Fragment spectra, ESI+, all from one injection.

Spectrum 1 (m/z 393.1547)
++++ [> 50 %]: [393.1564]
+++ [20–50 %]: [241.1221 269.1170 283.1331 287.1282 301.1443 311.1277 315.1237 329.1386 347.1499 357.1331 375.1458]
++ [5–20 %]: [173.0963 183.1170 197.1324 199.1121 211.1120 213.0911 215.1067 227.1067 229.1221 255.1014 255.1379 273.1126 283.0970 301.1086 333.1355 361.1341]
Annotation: Ion C20H25O8+, likely [M+H]+ of C20H24O8; structure open. Estimated probability 0.89. Retention 3.7 min.
Peak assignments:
  393.1564: C20H25O8+ (precursor)
  357.1331: C20H21O6+ (2 H2O lost)
  347.1499: C19H23O6+ (CH2O2 lost)
  329.1386: C19H21O5+ (CH2O2 + H2O lost)
  315.1237: C18H19O5+ (C2H6O3 lost)
  311.1277: C19H19O4+ (CH6O4 lost)
  301.1443: C18H21O4+ (C2H4O4 lost)
  287.1282: C17H19O4+
  283.1331: C18H19O3+
  283.0970: C17H15O4+
  273.1126: C16H17O4+
  269.1170: C17H17O3+
  255.1379: C17H19O2+
  255.1014: C16H15O3+
  241.1221: C16H17O2+
  229.1221: C15H17O2+
  227.1067: C15H15O2+
  215.1067: C14H15O2+
  213.0911: C14H13O2+
  211.1120: C15H15O+
  199.1121: C14H15O+
  197.1324: C15H17+
  183.1170: C14H15+
  173.0963: C12H13O+

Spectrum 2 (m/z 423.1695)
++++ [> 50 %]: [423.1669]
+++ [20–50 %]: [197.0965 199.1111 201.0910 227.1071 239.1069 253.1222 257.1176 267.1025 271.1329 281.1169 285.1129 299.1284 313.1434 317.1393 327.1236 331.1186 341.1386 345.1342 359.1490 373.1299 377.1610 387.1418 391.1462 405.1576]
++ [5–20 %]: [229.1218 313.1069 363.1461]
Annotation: Likely calcium adduct ion: CaC17H34NO6Cl+. Estimated probability 0.55. Retention 3.7 min.

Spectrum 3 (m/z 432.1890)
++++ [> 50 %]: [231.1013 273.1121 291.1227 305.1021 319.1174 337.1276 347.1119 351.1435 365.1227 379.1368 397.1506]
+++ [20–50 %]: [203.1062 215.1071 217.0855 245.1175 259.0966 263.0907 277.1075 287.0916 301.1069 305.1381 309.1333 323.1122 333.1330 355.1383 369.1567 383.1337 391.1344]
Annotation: No confident match or formula. Retention 3.7 min.

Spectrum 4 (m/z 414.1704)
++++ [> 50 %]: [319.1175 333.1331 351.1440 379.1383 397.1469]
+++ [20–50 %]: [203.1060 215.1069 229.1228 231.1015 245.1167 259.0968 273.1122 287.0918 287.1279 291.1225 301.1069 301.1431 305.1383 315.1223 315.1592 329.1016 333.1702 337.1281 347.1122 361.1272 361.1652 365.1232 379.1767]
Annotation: Reads as metal adduct ion. Estimated probability 0.70. Retention 3.7 min.

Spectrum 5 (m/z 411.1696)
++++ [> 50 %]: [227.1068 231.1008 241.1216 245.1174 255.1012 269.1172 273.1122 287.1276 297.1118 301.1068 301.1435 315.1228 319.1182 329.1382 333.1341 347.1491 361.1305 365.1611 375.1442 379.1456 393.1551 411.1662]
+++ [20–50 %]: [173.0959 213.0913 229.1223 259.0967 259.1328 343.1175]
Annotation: Likely calcium adduct ion: CaC16H34NO6Cl+. Estimated probability 0.74. Retention 3.7 min.

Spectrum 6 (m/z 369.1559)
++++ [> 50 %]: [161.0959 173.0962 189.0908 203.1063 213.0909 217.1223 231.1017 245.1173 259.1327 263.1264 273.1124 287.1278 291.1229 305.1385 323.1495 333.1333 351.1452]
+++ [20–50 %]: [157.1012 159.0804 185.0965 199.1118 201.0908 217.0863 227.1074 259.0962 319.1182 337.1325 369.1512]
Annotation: Ion C18H25O8+, likely [M+H]+ of C18H24O8; structure open. Estimated probability 0.90. Retention 3.7 min.
Peak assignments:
  369.1512: C18H25O8+ (precursor)
  333.1333: C18H21O6+ (2 H2O lost)
  323.1495: C17H23O6+ (CH2O2 lost)
  319.1182: C17H19O6+ (CH6O2 lost)
  305.1385: C17H21O5+ (CH2O2 + H2O lost)
  291.1229: C16H19O5+ (C2H6O3 lost)
  287.1278: C17H19O4+ (CH6O4 lost)
  273.1124: C16H17O4+ (C2H8O4 lost)
  259.1327: C16H19O3+
  259.0962: C15H15O4+
  245.1173: C15H17O3+
  231.1017: C14H15O3+
  227.1074: C15H15O2+
  217.1223: C14H17O2+
  217.0863: C13H13O3+
  203.1063: C13H15O2+
  201.0908: C13H13O2+
  199.1118: C14H15O+
  189.0908: C12H13O2+
  185.0965: C13H13O+
  173.0962: C12H13O+
  161.0959: C11H13O+
  159.0804: C11H11O+
  157.1012: C12H13+

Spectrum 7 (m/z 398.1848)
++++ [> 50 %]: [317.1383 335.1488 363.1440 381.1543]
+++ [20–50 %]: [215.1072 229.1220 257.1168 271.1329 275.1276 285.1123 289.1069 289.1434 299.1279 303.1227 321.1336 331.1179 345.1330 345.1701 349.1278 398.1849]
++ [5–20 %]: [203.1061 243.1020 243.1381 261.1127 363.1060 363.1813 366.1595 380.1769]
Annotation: Neutral losses: CH4O to 366.1595. Retention 3.8 min.

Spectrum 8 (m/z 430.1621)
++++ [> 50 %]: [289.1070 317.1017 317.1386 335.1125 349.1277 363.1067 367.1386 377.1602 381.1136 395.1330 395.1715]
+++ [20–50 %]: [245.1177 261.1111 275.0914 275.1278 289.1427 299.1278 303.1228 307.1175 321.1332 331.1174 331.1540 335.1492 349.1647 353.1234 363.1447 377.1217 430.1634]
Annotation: Reads as metal adduct ion. Estimated probability 0.65. Retention 3.8 min.

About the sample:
Source given for the study: environmental samples
MS platform: Q Exactive
Preparation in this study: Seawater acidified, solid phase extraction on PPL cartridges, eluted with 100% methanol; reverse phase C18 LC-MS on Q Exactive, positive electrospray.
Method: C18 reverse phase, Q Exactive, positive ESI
Extract: solid phase extraction (PPL), methanol
Material: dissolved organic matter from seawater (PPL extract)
Title: Lab ETNP 2017 and 2018
Tags: DOM, marine metabolomes
